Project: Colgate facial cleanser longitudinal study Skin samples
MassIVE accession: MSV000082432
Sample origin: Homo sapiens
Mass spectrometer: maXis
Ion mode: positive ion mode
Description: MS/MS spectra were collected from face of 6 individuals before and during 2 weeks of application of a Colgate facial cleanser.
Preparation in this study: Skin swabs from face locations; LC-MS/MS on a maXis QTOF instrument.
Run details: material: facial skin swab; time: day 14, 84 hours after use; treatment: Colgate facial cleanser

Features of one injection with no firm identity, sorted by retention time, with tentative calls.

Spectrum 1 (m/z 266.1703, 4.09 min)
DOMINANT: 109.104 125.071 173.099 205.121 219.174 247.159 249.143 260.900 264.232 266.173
Ion formula C13H25NNaO3+; adduct and structure open. Another ion of the same compound would help confirm this.

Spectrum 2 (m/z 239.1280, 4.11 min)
DOMINANT: 163.075 [C10H11O2+ (loss of C3H8O2)]
INTERMEDIATE: 105.033 [C7H5O+] 106.038 117.093 181.197
Ion C13H19O4+, likely [M+H]+ of C13H18O4; structure open. A better scan would help confirm this. Estimated probability 0.77.
Possible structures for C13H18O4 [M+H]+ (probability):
- 26% 1-(2-hydroxypropoxy)propan-2-yl benzoate, CC(O)COCC(C)OC(=O)c1ccccc1
- 9% 3-(3-hydroxypropoxy)propyl benzoate, O=C(OCCCOCCCO)c1ccccc1
- 4% 2-(2-hydroxypropoxy)propyl benzoate, CC(O)COC(C)COC(=O)c1ccccc1
- 4% 1-(1-hydroxypropan-2-yloxy)propan-2-yl benzoate, CC(CO)OCC(C)OC(=O)c1ccccc1
- 57% something else

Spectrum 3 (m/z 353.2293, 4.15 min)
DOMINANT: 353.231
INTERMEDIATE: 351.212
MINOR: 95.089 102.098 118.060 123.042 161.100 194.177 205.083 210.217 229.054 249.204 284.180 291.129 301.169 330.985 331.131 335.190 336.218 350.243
Ion formula probably C20H33O5+. A better scan would help confirm this.

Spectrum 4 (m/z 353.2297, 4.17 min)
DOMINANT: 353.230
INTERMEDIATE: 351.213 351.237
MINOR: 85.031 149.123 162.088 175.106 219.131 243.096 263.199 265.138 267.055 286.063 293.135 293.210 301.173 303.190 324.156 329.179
Ion formula probably C20H33O5+. A better scan would help confirm this.

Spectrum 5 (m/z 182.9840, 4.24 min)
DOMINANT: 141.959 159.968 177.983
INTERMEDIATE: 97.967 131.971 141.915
Likely inorganic or metal-containing ion. Estimated probability 0.80.

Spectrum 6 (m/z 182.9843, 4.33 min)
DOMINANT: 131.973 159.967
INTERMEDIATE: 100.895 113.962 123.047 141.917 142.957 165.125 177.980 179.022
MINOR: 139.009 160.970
Likely inorganic or metal-containing ion. Estimated probability 0.80.

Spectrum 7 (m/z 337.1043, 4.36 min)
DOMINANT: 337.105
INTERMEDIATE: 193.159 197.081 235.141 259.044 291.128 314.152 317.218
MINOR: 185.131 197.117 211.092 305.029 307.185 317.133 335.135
Ion formula probably C18H18NaO5+. Another ion of the same compound would help confirm this.

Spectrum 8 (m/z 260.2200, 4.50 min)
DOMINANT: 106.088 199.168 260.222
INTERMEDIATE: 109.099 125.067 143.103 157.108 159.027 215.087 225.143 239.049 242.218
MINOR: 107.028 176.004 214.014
Ion formula probably C14H30NO3+. A better scan would help confirm this.
